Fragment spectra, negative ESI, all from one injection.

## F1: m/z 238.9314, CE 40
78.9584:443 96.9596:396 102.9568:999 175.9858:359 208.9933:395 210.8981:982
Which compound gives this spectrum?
Reads as inorganic or metal-containing ion. (p = 0.80) The spectrum may be mixed. It comes off at 3.0 min.

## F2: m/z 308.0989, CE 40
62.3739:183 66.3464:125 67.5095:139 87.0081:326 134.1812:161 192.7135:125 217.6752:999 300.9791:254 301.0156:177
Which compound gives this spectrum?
Ion formula C11H18NO9-; adduct and structure open. Some main peaks are unassigned, so the spectrum may be mixed. It comes off at 3.0 min.

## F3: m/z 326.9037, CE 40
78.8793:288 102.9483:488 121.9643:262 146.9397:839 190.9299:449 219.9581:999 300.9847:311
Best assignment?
Reads as inorganic or metal-containing ion. (p = 0.80). It comes off at 3.0 min.

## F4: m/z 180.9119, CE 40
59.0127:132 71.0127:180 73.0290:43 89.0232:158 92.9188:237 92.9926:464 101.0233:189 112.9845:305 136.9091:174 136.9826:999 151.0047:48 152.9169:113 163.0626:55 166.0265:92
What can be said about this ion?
No confident match or formula. The spectrum may be mixed. It comes off at 3.0 min.

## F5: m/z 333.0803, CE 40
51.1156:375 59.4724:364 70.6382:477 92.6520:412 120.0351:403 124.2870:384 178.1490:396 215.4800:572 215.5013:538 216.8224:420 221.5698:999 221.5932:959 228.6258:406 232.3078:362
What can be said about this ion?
Ion formula probably C11H18NaO10-. This ion alone may not settle the call. Some main peaks are unassigned, so the spectrum may be mixed. It comes off at 3.0 min.

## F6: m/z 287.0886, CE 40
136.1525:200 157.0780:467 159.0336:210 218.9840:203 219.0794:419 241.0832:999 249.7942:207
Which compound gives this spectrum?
Ion formula probably C11H15N2O7-. A better scan would help confirm this. It comes off at 3.0 min.

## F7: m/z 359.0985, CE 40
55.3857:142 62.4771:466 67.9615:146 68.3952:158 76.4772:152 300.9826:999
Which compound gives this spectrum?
Ion formula probably C15H19O10-. A better scan would help confirm this. Some main peaks are unassigned, so the spectrum may be mixed. It comes off at 3.0 min.

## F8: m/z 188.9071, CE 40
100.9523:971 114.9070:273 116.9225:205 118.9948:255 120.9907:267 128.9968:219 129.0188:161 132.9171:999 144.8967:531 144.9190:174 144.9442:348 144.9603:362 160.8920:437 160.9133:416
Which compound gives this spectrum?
Reads as inorganic or metal-containing ion. (p = 0.80) The spectrum may be mixed. It comes off at 3.0 min.

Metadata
Sample origin: Triticum aestivum
Mass spectrometer: Thermo Q Exactive HF-X Orbitrap
Study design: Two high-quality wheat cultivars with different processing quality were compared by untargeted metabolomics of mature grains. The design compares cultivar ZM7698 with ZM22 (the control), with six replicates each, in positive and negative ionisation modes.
Strain: Zhoumai 22
Material: grain
Extract: 80% methanol
Method: negative polarity, C18
Sample: sample source: wheat grains
Study: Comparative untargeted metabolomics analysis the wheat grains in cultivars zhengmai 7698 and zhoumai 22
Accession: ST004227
